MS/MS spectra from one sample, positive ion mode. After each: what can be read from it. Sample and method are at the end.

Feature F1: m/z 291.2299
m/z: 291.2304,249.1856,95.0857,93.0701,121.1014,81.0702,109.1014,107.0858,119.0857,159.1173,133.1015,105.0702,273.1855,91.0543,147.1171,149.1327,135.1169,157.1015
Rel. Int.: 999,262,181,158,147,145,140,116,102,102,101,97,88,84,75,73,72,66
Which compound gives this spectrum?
Best ion formula, uncertain: C17H32NaO2+. Confidence 0.88. tR 634 s.
Fragment ions: 291.2304 C17H32NaO2+ (precursor); 149.1327 C11H17+; 147.1171 C11H15+; 135.1169 C10H15+; 121.1014 C9H13+; 119.0857 C9H11+; 109.1014 C8H13+; 107.0858 C8H11+; 105.0702 C8H9+; 95.0857 C7H11+; 93.0701 C7H9+; 91.0543 C7H7+; 81.0702 C6H9+

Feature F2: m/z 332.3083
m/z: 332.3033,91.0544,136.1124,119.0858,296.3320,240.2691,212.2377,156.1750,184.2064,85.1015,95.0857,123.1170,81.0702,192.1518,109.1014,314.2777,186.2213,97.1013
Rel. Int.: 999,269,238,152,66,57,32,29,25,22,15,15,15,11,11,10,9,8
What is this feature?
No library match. Formula: undetermined. Precursor loses HCl to 296.3320. Low-mass fragments fit 156.1750 C10H22N+, 136.1124 C9H14N+, 123.1170 C9H15+, 119.0858 C9H11+, 95.0857 C7H11+, 91.0544 C7H7+, 85.1015 C6H13+, 81.0702 C6H9+. Commonly read as 91.0544 (benzyl or tropylium), though other structures fit. tR 639 s.

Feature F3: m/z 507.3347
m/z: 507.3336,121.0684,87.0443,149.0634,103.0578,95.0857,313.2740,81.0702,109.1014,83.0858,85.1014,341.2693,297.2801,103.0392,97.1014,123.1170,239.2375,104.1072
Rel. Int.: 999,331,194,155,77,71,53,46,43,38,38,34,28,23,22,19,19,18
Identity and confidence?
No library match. Ranked ion formulas (unconfirmed): C26H51O7S+ (94% of fragment height). Low-mass fragments fit 123.1170 C9H15+, 109.1014 C8H13+, 104.1072 C5H14NO+, 103.0392 C4H7O3+, 97.1014 C7H13+, 95.0857 C7H11+, 87.0443 C4H7O2+, 85.1014 C6H13+, 83.0858 C6H11+, 81.0702 C6H9+. tR 645 s.

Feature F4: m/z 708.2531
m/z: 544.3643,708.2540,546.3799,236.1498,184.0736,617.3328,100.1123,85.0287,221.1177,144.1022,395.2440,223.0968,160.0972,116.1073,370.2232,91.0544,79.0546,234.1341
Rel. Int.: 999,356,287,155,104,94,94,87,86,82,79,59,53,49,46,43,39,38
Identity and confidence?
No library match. Formula: undetermined. Low-mass fragments fit 160.0972 C7H14NO3+, 144.1022 C7H14NO2+, 100.1123 C6H14N+, 85.0287 C4H5O2+. tR 638 s.

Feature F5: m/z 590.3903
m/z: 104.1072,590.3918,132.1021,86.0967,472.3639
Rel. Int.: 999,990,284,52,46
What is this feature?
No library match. Ranked ion formulas (unconfirmed): C30H56NO10+ (100% of fragment height). Low-mass fragments fit 132.1021 C6H14NO2+, 104.1072 C5H14NO+, 86.0967 C5H12N+. Commonly read as 104.1072 (choline), though other structures fit. tR 648 s.

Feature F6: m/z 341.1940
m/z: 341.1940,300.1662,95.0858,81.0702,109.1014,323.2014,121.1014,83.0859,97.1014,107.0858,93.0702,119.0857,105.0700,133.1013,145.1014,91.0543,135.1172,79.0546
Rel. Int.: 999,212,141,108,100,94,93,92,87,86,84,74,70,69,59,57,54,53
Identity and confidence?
Best ion formula, uncertain: C16H30NaO6+. Another ion of the same compound would help confirm this. Confidence 0.60. tR 621 s.
Fragment ions: 341.1940 C16H30NaO6+ (precursor); 145.1014 C11H13+; 135.1172 C10H15+; 121.1014 C9H13+; 119.0857 C9H11+; 109.1014 C8H13+; 107.0858 C8H11+; 105.0700 C8H9+; 97.1014 C7H13+; 95.0858 C7H11+; 93.0702 C7H9+; 91.0543 C7H7+; 83.0859 C6H11+; 81.0702 C6H9+; 79.0546 C6H7+

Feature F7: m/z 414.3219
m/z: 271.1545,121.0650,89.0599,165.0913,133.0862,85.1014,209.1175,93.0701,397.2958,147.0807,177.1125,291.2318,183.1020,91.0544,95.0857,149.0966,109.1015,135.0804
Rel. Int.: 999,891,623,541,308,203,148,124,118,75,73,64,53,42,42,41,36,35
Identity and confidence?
Likely formula C23H40O5 ([M+NH4]+, ion C23H44NO5+). Confidence 1.00. tR 645 s.
Fragment ions: 397.2958 C23H41O5+ (NH3 lost); 271.1545 C14H23O5+; 209.1175 C12H17O3+; 183.1020 C10H15O3+; 165.0913 C10H13O2+; 149.0966 C10H13O+; 147.0807 C10H11O+; 121.0650 C8H9O+; 95.0857 C7H11+; 93.0701 C7H9+; 91.0544 C7H7+; 85.1014 C6H13+
Ranked candidates for C23H40O5 [M+NH4]+: CCCCCCC(C)(C)c1ccc(OCCOCCOCCOCCO)cc1: 0.30; something else: 0.70

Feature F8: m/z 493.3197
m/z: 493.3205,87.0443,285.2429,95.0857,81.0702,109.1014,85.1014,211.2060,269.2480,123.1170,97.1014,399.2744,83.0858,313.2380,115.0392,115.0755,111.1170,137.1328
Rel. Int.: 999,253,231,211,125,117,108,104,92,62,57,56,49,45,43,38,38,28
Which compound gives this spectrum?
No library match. Ranked ion formulas (unconfirmed): C25H49O7S+ (100% of fragment height). The first would be C25H48O7S as [M+H]+. If C25H49O7S+: main product ions: 399.2744 C22H39O6+, 313.2380 C18H33O4+, 285.2429 C17H33O3+, 269.2480 C17H33O2+, 211.2060 C14H27O+, 137.1328 C10H17+, 123.1170 C9H15+, 115.0755 C6H11O2+, 115.0392 C5H7O3+, 111.1170 C8H15+, 109.1014 C8H13+, 97.1014 C7H13+, 95.0857 C7H11+, 87.0443 C4H7O2+, 85.1014 C6H13+, 83.0858 C6H11+, 81.0702 C6H9+. tR 627 s.

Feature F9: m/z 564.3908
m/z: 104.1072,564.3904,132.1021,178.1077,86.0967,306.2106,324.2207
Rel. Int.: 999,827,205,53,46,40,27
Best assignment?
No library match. Ranked ion formulas (unconfirmed): C32H54NO7+ (88% of fragment height). Low-mass fragments fit 132.1021 C6H14NO2+, 104.1072 C5H14NO+. Commonly read as 104.1072 (choline), though other structures fit. tR 629 s.

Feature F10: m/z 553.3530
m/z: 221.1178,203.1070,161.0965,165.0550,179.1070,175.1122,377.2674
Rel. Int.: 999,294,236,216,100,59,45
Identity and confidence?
Best ion formula, uncertain: C34H49O6+. This scan alone may not settle the call. Confidence 0.79. tR 623 s.
Fragment ions: 221.1178 C13H17O3+; 203.1070 C13H15O2+; 179.1070 C11H15O2+; 175.1122 C12H15O+; 165.0550 C9H9O3+; 161.0965 C11H13O+

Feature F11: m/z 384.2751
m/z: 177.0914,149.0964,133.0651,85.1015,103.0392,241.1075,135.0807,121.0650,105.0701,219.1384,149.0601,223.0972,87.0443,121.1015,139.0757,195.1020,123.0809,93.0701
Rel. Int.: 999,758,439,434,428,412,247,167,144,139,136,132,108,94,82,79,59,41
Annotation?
Likely formula C21H34O5 ([M+NH4]+, ion C21H38NO5+). Confidence 0.79. tR 641 s.
Fragment ions: 241.1075 C12H17O5+; 195.1020 C11H15O3+; 177.0914 C11H13O2+; 149.0964 C10H13O+; 149.0601 C9H9O2+; 139.0757 C8H11O2+; 135.0807 C9H11O+; 133.0651 C9H9O+; 123.0809 C8H11O+; 121.1015 C9H13+; 121.0650 C8H9O+; 105.0701 C8H9+; 103.0392 C4H7O3+; 93.0701 C7H9+; 87.0443 C4H7O2+; 85.1015 C6H13+

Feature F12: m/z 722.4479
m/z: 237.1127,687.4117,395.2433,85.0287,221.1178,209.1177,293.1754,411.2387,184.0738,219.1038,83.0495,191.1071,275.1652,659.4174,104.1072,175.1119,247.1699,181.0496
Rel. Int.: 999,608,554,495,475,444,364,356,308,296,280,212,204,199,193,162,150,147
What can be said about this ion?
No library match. Ranked ion formulas (unconfirmed): C39H64NO11+ (92% of fragment height). If C39H64NO11+: fragment formulas: 687.4117 C39H59O10+, 659.4174 C38H59O9+, 411.2387 C22H35O7+, 395.2433 C22H35O6+, 293.1754 C17H25O4+, 275.1652 C17H23O3+, 247.1699 C16H23O2+, 237.1127 C13H17O4+, 221.1178 C13H17O3+, 209.1177 C12H17O3+, 191.1071 C12H15O2+, 181.0496 C9H9O4+, 175.1119 C12H15O+, 85.0287 C4H5O2+, 83.0495 C5H7O+. Precursor loses H2O + NH3 to 687.4117. tR 642 s.

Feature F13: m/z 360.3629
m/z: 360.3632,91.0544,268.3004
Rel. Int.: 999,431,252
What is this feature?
Cetalkonium, CCCCCCCCCCCCCCCC[N+](C)(C)Cc1ccccc1 or a close isomer (C25H46N, [M]+). Confidence 0.97. tR 647 s.
Fragment ions: 360.3632 C25H46N+ (precursor); 268.3004 C18H38N+ (C7H8 lost); 91.0544 C7H7+
Ranked candidates for C25H46N [M]+: Cetalkonium, CCCCCCCCCCCCCCCC[N+](C)(C)Cc1ccccc1: 0.97; something else: 0.03

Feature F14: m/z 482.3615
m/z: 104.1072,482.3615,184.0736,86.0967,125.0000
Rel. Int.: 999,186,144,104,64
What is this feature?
Likely the lipid LPC O-16:0 (C24H52NO6P, [M+H]+). Confidence 0.84. tR 624 s.
Fragment ions: 482.3615 C24H53NO6P+ (precursor); 184.0736 C5H15NO4P+; 125.0000 C2H6O4P+; 104.1072 C5H14NO+; 86.0967 C5H12N+

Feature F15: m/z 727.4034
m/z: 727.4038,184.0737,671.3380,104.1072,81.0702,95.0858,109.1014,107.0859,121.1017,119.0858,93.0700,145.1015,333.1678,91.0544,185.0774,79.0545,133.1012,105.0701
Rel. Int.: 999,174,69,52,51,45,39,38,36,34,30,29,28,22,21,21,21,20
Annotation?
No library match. Ranked ion formulas (unconfirmed): C36H59N2O13+ (96% of fragment height). Low-mass fragments fit 145.1015 C11H13+, 121.1017 C9H13+, 119.0858 C9H11+, 109.1014 C8H13+, 107.0859 C8H11+, 105.0701 C8H9+, 104.1072 C5H14NO+, 95.0858 C7H11+, 93.0700 C7H9+, 91.0544 C7H7+, 81.0702 C6H9+, 79.0545 C6H7+. Commonly read as 104.1072 (choline), though other structures fit. tR 648 s.

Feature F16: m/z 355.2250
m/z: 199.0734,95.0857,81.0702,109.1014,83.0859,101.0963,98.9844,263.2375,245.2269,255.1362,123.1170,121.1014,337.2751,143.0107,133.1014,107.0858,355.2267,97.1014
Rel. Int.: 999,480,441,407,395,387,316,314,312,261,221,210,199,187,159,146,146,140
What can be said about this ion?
Likely formula C16H35O6P ([M+H]+, ion C16H36O6P+). This scan alone may not settle the call. Confidence 0.84. tR 622 s.
Fragment ions: 355.2267 C16H36O6P+ (precursor); 255.1362 C10H24O5P+; 199.0734 C6H16O5P+; 143.0107 C2H8O5P+; 123.1170 C9H15+; 121.1014 C9H13+; 109.1014 C8H13+; 107.0858 C8H11+; 101.0963 C6H13O+; 98.9844 H4O4P+; 97.1014 C7H13+; 95.0857 C7H11+; 83.0859 C6H11+; 81.0702 C6H9+
Ranked candidates for C16H35O6P [M+H]+: CCCCOCCOP(=O)(OCCCC)OCCOCCCC (in silico): 0.17; something else: 0.83

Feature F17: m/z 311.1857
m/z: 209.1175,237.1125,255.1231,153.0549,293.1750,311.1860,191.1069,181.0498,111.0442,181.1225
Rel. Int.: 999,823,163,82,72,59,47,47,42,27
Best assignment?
Likely formula C17H26O5 ([M+H]+, ion C17H27O5+). Confidence 0.83. tR 643 s.
Fragment ions: 311.1860 C17H27O5+ (precursor); 293.1750 C17H25O4+ (H2O lost); 255.1231 C13H19O5+ (C4H8 lost); 237.1125 C13H17O4+ (C4H10O lost); 209.1175 C12H17O3+; 191.1069 C12H15O2+; 181.0498 C9H9O4+; 153.0549 C8H9O3+; 111.0442 C6H7O2+

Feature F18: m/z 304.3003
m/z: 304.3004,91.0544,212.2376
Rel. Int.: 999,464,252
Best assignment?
Benzododecinium, CCCCCCCCCCCC[N+](C)(C)Cc1ccccc1 or a close isomer (C21H38N, [M]+). Confidence 0.97. tR 623 s.
Fragment ions: 304.3004 C21H38N+ (precursor); 212.2376 C14H30N+ (C7H8 lost); 91.0544 C7H7+
Ranked candidates for C21H38N [M]+: Benzododecinium, CCCCCCCCCCCC[N+](C)(C)Cc1ccccc1: 0.97; something else: 0.03

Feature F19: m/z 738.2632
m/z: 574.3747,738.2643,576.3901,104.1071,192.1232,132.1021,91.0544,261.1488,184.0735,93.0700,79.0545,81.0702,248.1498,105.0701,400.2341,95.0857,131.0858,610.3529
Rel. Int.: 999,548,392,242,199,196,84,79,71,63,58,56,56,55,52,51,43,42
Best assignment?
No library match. Formula: undetermined. Low-mass fragments fit 132.1021 C6H14NO2+, 105.0701 C8H9+, 104.1071 C5H14NO+, 95.0857 C7H11+, 93.0700 C7H9+, 91.0544 C7H7+, 81.0702 C6H9+, 79.0545 C6H7+. Commonly read as 104.1071 (choline), though other structures fit. tR 647 s.

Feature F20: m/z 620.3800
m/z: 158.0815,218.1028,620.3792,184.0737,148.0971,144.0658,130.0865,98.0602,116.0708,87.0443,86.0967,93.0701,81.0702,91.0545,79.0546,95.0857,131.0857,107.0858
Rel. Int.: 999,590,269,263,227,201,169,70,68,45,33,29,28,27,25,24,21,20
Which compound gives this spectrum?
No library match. Ranked ion formulas (unconfirmed): C34H54NO9+ (100% of fragment height). If C34H54NO9+: main product ions: 218.1028 C9H16NO5+, 158.0815 C7H12NO3+, 87.0443 C4H7O2+. tR 638 s.

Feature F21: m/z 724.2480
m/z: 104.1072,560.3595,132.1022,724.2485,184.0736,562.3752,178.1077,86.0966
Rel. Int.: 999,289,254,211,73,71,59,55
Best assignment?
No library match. Formula: undetermined. Low-mass fragments fit 132.1022 C6H14NO2+, 104.1072 C5H14NO+, 86.0966 C5H12N+. Commonly read as 104.1072 (choline), though other structures fit. tR 621 s.

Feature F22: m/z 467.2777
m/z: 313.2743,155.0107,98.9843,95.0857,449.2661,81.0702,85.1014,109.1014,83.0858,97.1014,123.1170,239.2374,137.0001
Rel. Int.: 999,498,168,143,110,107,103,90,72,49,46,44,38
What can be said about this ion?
Best ion formula, uncertain: C22H44O8P+. Confidence 0.68. tR 626 s.
Fragment ions: 449.2661 C22H42O7P+ (H2O lost); 313.2743 C19H37O3+; 239.2374 C16H31O+; 155.0107 C3H8O5P+; 123.1170 C9H15+; 109.1014 C8H13+; 98.9843 H4O4P+; 97.1014 C7H13+; 95.0857 C7H11+; 85.1014 C6H13+; 83.0858 C6H11+; 81.0702 C6H9+

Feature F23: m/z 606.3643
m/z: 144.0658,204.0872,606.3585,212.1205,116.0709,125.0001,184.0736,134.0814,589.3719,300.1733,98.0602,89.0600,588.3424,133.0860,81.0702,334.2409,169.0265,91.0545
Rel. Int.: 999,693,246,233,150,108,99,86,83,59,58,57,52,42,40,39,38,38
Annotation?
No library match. Formula: undetermined. Low-mass fragments fit 144.0658 C6H10NO3+, 134.0814 C5H12NO3+, 116.0709 C5H10NO2+, 98.0602 C5H8NO+, 89.0600 C4H9O2+. tR 620 s.

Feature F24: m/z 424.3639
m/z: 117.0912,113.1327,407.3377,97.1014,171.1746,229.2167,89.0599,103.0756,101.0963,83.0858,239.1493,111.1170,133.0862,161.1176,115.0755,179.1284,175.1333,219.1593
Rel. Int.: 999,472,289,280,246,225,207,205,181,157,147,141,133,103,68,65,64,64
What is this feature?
[M+NH4]+ of C22H46O6; probably Laureth-5, CCCCCCCCCCCCOCCOCCOCCOCCOCCO or a near isomer. Confidence 0.79. tR 649 s.
Fragment ions: 407.3377 C22H47O6+ (NH3 lost); 239.1493 C10H23O6+; 229.2167 C14H29O2+; 219.1593 C11H23O4+; 179.1284 C8H19O4+; 175.1333 C9H19O3+; 171.1746 C11H23O+; 161.1176 C8H17O3+; 117.0912 C6H13O2+; 115.0755 C6H11O2+; 113.1327 C8H17+; 111.1170 C8H15+; 103.0756 C5H11O2+; 101.0963 C6H13O+; 97.1014 C7H13+; 83.0858 C6H11+
Ranked candidates for C22H46O6 [M+NH4]+: Laureth-5, CCCCCCCCCCCCOCCOCCOCCOCCOCCO: 0.25; something else: 0.75

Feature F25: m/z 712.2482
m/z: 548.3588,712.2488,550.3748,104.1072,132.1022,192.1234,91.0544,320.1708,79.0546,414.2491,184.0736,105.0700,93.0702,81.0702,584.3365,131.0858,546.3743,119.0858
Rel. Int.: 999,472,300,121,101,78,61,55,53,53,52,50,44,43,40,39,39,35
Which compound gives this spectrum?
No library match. Formula: undetermined. Low-mass fragments fit 132.1022 C6H14NO2+, 105.0700 C8H9+, 104.1072 C5H14NO+, 91.0544 C7H7+, 79.0546 C6H7+. tR 634 s.

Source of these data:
Source given for the study: environmental samples
Mass spectrometer: Q Exactive
Preparation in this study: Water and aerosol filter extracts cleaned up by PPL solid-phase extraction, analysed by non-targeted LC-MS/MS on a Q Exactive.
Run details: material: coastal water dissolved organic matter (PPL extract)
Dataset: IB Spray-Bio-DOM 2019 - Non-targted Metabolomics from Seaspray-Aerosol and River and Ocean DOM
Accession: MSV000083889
